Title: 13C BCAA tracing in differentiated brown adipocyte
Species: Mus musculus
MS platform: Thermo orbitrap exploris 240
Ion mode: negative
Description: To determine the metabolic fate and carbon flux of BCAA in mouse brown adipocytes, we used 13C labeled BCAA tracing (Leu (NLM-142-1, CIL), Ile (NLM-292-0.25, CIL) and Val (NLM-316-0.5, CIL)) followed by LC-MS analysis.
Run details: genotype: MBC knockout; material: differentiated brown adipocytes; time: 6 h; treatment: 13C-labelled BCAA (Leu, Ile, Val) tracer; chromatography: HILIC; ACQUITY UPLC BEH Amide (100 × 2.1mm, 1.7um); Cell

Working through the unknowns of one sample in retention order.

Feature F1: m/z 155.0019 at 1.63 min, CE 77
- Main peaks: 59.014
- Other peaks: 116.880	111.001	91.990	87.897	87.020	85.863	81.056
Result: Tentative composition C3H7O5S-. This scan alone may not settle the call.

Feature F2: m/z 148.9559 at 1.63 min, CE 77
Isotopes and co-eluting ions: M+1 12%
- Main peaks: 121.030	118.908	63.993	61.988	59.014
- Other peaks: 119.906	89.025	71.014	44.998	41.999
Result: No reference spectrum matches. Formula: undetermined.

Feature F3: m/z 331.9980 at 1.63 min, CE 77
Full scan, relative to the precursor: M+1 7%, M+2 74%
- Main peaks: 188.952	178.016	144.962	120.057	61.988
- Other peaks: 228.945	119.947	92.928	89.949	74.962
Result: Likely metal adduct ion.

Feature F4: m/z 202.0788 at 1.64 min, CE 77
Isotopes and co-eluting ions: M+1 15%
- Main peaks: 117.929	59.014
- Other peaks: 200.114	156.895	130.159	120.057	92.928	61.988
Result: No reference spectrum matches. Formula: undetermined.

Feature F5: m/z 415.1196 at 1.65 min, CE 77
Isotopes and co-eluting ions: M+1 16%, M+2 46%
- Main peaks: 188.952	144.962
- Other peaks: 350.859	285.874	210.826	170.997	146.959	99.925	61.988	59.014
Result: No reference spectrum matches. Formula candidates: C19H25Cl2N2O4- 0.13. Small ions: 59.014 C2H3O2-.

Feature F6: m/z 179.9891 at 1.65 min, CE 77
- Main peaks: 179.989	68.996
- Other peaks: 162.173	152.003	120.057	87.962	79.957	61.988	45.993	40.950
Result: Likely formula C3HF6NO ([M-H]-, ion C3F6NO-). This scan alone may not settle the call.
Possible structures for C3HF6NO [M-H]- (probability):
N-(1,1,1,3,3,3-hexafluoropropan-2-ylidene)hydroxylamine, ON=C(C(F)(F)F)C(F)(F)F, p=0.21
2,2,2-trifluoro-N-(trifluoromethyl)acetamide, O=C(NC(F)(F)F)C(F)(F)F, p=0.20
not listed, p=0.59

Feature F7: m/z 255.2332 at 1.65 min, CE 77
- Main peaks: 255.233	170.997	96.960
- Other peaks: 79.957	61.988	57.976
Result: Tentative composition C16H31O2-. Some main peaks are unassigned, so the spectrum may be mixed. The spectrum may be mixed.

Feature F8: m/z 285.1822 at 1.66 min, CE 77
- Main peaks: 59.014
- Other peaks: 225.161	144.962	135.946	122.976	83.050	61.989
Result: Tentative composition C14H25N2O4-. The spectrum may be mixed.
